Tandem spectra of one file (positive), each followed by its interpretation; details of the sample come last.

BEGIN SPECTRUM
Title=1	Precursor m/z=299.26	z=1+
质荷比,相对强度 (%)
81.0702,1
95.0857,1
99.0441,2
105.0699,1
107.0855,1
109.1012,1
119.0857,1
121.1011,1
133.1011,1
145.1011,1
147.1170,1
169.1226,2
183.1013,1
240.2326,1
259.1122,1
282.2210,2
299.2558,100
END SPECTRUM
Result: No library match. No confident formula. Small ions: 109.1012 C8H13+, 95.0857 C7H11+, 81.0702 C6H9+. RT 8.8 min.

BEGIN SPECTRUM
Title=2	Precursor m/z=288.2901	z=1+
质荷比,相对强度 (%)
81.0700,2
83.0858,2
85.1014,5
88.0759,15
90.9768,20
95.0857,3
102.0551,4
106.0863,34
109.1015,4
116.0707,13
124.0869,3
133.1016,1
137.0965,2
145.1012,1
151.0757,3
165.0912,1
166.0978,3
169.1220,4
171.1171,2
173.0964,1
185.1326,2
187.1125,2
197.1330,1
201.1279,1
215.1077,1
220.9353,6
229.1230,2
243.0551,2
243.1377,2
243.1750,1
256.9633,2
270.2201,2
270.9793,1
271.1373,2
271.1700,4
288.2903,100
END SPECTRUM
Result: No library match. No confident formula. Small ions: 106.0863 C4H12NO2+, 88.0759 C4H10NO+, 85.1014 C6H13+, 83.0858 C6H11+, 81.0700 C6H9+. RT 8.8 min.

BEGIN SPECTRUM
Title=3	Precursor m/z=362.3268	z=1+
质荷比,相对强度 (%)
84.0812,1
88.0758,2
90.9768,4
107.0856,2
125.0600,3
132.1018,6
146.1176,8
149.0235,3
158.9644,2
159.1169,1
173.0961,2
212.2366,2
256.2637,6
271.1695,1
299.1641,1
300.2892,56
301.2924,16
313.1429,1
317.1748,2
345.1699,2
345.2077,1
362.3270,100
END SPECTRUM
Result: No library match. No confident formula. RT 8.8 min.

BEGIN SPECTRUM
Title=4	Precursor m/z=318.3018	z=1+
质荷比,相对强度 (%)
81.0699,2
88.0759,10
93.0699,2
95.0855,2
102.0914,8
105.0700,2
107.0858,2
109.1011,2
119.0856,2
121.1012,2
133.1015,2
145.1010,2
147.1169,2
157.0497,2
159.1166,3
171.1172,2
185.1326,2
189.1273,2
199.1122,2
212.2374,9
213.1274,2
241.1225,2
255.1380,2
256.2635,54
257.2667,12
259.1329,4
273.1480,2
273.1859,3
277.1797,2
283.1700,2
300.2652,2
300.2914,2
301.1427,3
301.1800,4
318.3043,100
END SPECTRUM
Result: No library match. No confident formula. Small ions: 88.0759 C4H10NO+. RT 8.8 min.

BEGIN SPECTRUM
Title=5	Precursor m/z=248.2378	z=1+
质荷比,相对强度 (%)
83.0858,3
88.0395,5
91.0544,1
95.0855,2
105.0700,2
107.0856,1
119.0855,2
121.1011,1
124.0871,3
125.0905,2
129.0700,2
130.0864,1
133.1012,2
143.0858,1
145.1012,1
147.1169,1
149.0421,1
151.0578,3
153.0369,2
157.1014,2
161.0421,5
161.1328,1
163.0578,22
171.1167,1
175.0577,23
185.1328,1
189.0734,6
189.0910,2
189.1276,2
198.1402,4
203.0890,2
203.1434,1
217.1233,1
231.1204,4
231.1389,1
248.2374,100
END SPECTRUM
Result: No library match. No confident formula. Small ions: 147.1169 C11H15+, 133.1012 C10H13+, 121.1011 C9H13+, 119.0855 C9H11+, 105.0700 C8H9+, 95.0855 C7H11+, 83.0858 C6H11+. RT 8.9 min.

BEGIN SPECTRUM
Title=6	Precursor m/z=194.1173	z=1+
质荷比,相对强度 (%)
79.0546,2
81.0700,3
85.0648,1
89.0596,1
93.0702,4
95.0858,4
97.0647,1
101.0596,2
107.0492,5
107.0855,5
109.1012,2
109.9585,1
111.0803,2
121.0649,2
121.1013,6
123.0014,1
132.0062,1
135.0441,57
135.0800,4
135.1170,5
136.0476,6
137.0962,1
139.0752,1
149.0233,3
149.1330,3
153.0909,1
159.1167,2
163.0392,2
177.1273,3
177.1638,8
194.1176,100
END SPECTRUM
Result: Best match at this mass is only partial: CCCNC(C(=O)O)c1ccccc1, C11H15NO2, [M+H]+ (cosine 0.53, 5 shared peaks). No confident formula. Small ions: 135.1170 C10H15+, 121.1013 C9H13+, 107.0855 C8H11+, 95.0858 C7H11+, 93.0702 C7H9+, 81.0700 C6H9+. RT 8.9 min.

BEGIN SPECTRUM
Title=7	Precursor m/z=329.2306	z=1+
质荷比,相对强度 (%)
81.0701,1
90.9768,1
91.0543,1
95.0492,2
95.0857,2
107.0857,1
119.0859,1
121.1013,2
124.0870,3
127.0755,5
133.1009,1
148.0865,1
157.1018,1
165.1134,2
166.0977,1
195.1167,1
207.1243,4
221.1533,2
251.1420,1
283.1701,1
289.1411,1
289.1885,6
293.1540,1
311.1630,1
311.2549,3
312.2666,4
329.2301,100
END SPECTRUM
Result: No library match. No confident formula. Small ions: 157.1018 C12H13+, 133.1009 C10H13+, 121.1013 C9H13+, 119.0859 C9H11+, 107.0857 C8H11+, 95.0857 C7H11+, 91.0543 C7H7+, 81.0701 C6H9+. RT 8.9 min.

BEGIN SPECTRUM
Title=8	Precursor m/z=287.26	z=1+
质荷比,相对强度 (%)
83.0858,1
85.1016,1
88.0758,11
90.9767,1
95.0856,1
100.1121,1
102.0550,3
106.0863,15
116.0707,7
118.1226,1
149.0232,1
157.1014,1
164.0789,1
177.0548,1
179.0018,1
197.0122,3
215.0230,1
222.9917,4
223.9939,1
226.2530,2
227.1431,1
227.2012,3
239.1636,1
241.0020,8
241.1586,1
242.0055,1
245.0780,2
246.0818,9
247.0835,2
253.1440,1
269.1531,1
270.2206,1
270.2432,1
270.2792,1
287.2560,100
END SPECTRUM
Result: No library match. No confident formula. Small ions: 85.1016 C6H13+, 83.0858 C6H11+. RT 8.9 min.

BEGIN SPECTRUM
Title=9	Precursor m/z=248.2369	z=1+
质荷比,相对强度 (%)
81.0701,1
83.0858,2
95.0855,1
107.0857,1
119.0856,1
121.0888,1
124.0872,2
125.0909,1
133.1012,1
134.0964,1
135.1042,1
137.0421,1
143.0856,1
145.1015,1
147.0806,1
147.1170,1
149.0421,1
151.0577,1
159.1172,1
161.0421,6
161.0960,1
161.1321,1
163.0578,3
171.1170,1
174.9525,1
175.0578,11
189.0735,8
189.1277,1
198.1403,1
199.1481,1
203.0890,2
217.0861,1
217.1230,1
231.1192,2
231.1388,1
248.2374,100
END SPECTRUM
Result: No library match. No confident formula. Small ions: 161.1321 C12H17+, 147.1170 C11H15+, 134.0964 C9H12N+, 133.1012 C10H13+, 119.0856 C9H11+, 107.0857 C8H11+, 95.0855 C7H11+, 83.0858 C6H11+. RT 9.0 min.

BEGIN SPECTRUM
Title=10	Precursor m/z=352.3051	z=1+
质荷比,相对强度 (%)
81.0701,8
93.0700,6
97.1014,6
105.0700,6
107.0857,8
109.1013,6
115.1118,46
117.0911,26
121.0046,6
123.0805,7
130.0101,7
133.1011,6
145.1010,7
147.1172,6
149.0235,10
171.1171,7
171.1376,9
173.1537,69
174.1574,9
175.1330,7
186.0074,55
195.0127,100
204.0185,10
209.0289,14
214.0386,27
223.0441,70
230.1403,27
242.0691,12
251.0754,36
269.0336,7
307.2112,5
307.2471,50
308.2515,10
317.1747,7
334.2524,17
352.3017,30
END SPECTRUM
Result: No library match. No confident formula. Small ions: 145.1010 C11H13+, 133.1011 C10H13+, 109.1013 C8H13+, 107.0857 C8H11+, 105.0700 C8H9+, 97.1014 C7H13+, 93.0700 C7H9+, 81.0701 C6H9+. RT 9.0 min.

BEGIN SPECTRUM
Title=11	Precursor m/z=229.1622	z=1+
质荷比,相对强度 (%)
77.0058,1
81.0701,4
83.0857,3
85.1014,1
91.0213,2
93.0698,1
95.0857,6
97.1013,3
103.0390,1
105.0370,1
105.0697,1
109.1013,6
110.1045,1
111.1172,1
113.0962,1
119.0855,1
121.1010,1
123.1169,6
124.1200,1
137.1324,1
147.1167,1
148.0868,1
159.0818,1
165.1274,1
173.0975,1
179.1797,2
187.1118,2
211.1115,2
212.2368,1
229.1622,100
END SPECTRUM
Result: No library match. No confident formula. Small ions: 123.1169 C9H15+, 111.1172 C8H15+, 109.1013 C8H13+, 97.1013 C7H13+, 95.0857 C7H11+, 85.1014 C6H13+, 83.0857 C6H11+, 81.0701 C6H9+. RT 9.0 min.

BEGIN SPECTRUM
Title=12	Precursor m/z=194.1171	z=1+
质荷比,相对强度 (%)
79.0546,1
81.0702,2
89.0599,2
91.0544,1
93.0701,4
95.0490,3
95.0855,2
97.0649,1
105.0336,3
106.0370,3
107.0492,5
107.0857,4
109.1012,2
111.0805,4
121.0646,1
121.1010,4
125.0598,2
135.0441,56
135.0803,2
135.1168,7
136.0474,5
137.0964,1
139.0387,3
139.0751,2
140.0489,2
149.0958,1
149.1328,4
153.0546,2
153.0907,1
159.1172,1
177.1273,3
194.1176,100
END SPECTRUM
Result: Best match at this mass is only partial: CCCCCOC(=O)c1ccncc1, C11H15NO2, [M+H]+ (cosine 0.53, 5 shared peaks). No confident formula. Small ions: 135.1168 C10H15+, 121.1010 C9H13+, 107.0857 C8H11+, 93.0701 C7H9+. RT 9.0 min.

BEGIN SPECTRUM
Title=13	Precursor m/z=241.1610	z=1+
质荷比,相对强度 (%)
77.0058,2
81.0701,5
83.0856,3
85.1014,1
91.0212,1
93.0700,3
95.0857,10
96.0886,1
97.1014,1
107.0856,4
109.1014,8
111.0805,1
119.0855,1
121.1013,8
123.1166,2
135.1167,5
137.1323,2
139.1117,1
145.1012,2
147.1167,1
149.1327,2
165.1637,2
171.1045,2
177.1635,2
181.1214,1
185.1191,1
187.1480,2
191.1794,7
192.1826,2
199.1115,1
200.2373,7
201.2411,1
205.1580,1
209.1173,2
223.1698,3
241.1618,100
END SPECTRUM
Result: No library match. No confident formula. Small ions: 135.1167 C10H15+, 121.1013 C9H13+, 109.1014 C8H13+, 107.0856 C8H11+, 95.0857 C7H11+, 93.0700 C7H9+, 83.0856 C6H11+, 81.0701 C6H9+. RT 9.0 min.

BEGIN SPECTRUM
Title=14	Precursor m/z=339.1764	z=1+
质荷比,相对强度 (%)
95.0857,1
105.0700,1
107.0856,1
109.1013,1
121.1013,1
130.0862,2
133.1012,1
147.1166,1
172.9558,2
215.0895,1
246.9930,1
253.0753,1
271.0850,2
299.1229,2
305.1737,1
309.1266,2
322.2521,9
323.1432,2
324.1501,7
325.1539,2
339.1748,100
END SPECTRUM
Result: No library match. No confident formula. Small ions: 147.1166 C11H15+, 133.1012 C10H13+, 121.1013 C9H13+, 109.1013 C8H13+, 107.0856 C8H11+, 105.0700 C8H9+, 95.0857 C7H11+. RT 9.0 min.

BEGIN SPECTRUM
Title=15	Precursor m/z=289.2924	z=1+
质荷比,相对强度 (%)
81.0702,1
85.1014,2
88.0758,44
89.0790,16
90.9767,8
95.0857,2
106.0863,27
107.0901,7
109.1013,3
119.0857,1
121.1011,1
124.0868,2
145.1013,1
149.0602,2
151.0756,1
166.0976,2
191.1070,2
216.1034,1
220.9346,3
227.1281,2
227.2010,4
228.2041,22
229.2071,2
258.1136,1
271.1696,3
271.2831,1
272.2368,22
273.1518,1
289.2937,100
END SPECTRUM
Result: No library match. No confident formula. Small ions: 88.0758 C4H10NO+. RT 9.0 min.

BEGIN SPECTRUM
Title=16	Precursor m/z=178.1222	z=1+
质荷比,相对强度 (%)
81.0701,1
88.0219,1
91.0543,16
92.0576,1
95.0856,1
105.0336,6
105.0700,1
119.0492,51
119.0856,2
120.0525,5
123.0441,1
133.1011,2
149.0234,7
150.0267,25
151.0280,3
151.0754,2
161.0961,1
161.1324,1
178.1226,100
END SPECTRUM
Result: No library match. No confident formula. Small ions: 91.0543 C7H7+. Commonly read as 91.0543 (benzyl or tropylium), though other structures fit. RT 9.0 min.

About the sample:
Source given for the study: environmental samples
MS platform: Q Exactive
Preparation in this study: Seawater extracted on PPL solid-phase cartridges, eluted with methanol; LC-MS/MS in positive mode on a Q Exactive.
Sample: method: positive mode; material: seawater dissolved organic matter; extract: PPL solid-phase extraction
Project: Marine DOM Hawaii K-Bay Survey
